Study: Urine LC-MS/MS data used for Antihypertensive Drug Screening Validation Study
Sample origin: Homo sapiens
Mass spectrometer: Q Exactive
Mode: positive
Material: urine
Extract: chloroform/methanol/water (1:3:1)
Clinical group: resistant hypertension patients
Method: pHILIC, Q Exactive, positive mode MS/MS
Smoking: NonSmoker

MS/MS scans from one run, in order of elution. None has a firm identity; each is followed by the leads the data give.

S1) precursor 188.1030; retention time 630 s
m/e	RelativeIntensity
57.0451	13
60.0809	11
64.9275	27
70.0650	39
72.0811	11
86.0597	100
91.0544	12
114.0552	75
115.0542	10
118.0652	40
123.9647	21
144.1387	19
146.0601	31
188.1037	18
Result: By mass alone: 114.0552 C5H8NO2+, 91.0544 C7H7+, 86.0597 C4H8NO+, 72.0811 C4H10N+, 70.0650 C4H8N+, 60.0809 C3H10N+, 57.0451 C2H5N2+.

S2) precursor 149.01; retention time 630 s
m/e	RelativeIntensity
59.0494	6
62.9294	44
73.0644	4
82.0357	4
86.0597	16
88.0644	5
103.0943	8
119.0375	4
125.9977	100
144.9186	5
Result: Unassigned.

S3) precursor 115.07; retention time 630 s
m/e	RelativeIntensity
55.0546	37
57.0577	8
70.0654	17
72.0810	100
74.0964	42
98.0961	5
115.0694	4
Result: Not annotated.

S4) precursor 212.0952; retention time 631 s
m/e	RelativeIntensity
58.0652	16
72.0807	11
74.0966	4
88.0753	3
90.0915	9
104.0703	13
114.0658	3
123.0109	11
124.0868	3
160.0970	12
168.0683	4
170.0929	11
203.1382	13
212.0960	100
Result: By mass alone: 124.0868 C6H10N3+, 104.0703 C4H10NO2+, 90.0915 C4H12NO+, 88.0753 C4H10NO+, 74.0966 C4H12N+, 72.0807 C4H10N+, 58.0652 C3H8N+.

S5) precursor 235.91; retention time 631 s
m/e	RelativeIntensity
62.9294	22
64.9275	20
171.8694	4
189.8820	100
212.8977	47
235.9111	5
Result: Likely inorganic or metal-containing ion.

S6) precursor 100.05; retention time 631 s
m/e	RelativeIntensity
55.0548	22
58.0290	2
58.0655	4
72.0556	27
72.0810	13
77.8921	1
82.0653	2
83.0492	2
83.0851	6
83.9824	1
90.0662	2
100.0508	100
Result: By mass alone: 83.0492 C5H7O+, 72.0556 C2H6N3+, 58.0290 C2H4NO+.

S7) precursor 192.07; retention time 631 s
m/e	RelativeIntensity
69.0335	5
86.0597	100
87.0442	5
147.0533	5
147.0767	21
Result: By mass alone: 86.0597 C4H8NO+, 69.0335 C4H5O+.

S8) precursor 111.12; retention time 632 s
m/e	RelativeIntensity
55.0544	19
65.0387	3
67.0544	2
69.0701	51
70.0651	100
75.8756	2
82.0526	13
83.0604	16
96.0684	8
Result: No confident match or formula.

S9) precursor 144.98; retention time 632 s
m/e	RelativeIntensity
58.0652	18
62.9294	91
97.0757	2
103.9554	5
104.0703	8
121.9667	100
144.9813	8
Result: Likely inorganic or metal-containing ion.

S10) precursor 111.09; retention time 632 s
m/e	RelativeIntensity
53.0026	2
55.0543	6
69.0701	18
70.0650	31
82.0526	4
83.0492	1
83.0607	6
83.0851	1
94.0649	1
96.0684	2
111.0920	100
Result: By mass alone: 70.0650 C4H8N+, 69.0701 C5H9+, 55.0543 C4H7+.

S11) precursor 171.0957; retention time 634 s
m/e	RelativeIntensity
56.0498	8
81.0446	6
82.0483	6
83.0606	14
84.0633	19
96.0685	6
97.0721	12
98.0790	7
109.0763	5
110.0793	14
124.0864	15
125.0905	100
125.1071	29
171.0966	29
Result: Ion formula C7H12N3O2+; adduct and structure open. The selected precursor is its M+1 isotope peak.

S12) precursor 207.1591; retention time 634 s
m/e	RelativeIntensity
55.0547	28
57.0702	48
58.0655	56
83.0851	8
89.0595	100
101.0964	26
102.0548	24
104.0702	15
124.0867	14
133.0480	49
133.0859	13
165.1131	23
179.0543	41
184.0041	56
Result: By mass alone: 165.1131 C8H13N4+, 133.0859 C6H13O3+, 124.0867 C6H10N3+, 101.0964 C6H13O+, 89.0595 C4H9O2+, 58.0655 C3H8N+, 57.0702 C4H9+.

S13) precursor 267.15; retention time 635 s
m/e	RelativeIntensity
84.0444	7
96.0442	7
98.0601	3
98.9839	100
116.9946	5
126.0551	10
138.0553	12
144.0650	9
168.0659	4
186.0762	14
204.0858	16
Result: By mass alone: 96.0442 C5H6NO+, 84.0444 C4H6NO+.

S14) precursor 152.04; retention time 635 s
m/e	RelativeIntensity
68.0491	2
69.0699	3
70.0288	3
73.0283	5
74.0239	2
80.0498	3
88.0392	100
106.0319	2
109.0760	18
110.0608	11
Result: Unknown.

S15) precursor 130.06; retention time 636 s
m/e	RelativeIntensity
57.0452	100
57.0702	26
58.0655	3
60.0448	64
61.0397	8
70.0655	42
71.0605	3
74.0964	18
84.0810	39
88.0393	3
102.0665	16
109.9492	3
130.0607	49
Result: By mass alone: 102.0665 C3H8N3O+, 60.0448 C2H6NO+, 57.0452 C2H5N2+.

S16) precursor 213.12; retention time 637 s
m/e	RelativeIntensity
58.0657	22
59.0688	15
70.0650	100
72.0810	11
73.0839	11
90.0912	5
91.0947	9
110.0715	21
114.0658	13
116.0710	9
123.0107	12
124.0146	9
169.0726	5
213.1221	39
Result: By mass alone: 116.0710 C5H10NO2+, 72.0810 C4H10N+, 70.0650 C4H8N+, 58.0657 C3H8N+.

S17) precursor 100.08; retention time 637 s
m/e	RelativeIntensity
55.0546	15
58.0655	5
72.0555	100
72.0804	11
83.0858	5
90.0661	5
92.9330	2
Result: Unknown.

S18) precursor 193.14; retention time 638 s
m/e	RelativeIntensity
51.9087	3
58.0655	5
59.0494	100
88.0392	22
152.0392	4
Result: No annotation.

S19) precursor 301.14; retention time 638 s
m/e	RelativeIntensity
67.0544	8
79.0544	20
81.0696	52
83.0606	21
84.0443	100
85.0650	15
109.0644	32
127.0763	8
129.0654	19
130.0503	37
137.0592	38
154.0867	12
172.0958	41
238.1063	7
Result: By mass alone: 154.0867 C8H12NO2+, 130.0503 C5H8NO3+, 129.0654 C5H9N2O2+, 109.0644 C7H9O+, 85.0650 C5H9O+, 84.0443 C4H6NO+, 83.0606 C4H7N2+, 81.0696 C6H9+, 79.0544 C6H7+, 67.0544 C5H7+.

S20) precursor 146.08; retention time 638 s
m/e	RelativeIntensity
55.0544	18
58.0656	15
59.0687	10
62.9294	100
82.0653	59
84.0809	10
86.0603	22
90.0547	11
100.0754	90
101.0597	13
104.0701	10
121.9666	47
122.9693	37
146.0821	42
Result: By mass alone: 104.0701 C4H10NO2+, 101.0597 C5H9O2+, 100.0754 C5H10NO+, 90.0547 C3H8NO2+, 86.0603 C4H8NO+, 84.0809 C5H10N+, 82.0653 C5H8N+, 58.0656 C3H8N+, 55.0544 C4H7+.

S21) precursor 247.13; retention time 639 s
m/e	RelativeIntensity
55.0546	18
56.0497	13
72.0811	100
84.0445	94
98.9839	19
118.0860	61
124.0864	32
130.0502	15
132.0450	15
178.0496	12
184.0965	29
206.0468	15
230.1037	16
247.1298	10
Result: By mass alone: 130.0502 C5H8NO3+, 124.0864 C6H10N3+, 118.0860 C5H12NO2+, 84.0445 C4H6NO+, 72.0811 C4H10N+, 56.0497 C3H6N+, 55.0546 C4H7+.

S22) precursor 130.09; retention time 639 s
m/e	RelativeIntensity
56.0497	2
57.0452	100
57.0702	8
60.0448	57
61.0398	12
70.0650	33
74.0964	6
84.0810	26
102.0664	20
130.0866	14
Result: Unknown.

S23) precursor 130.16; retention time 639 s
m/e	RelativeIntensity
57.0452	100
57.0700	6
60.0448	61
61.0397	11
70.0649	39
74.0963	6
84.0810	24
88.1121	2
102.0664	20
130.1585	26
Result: By mass alone: 74.0963 C4H12N+, 57.0700 C4H9+.

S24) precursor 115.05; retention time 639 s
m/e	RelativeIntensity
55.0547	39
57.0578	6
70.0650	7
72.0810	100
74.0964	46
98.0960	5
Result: No confident match or formula.

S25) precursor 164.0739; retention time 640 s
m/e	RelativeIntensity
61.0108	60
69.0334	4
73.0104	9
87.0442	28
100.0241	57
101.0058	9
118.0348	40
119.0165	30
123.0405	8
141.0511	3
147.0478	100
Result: By mass alone: 87.0442 C4H7O2+.

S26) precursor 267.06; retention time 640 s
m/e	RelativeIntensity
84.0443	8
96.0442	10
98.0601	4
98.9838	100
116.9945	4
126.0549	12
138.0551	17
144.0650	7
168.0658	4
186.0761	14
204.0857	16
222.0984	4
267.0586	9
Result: By mass alone: 144.0650 C6H10NO3+, 138.0551 C7H8NO2+, 126.0549 C6H8NO2+, 96.0442 C5H6NO+, 84.0443 C4H6NO+.

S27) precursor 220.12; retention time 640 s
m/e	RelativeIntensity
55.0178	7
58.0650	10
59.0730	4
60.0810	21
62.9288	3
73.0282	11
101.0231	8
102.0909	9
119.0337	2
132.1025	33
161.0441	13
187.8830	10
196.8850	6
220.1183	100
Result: By mass alone: 102.0909 C5H12NO+, 60.0810 C3H10N+, 58.0650 C3H8N+, 55.0178 C3H3O+.

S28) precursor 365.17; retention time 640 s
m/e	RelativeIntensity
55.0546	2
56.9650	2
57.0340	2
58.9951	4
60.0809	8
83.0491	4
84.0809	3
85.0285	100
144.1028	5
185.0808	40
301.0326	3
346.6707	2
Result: By mass alone: 85.0285 C4H5O2+, 60.0809 C3H10N+.

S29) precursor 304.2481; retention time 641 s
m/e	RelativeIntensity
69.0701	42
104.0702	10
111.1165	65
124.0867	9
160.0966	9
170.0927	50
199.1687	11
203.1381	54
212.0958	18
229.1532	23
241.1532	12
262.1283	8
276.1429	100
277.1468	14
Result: By mass alone: 160.0966 C7H14NO3+, 124.0867 C6H10N3+, 111.1165 C8H15+, 104.0702 C4H10NO2+, 69.0701 C5H9+.
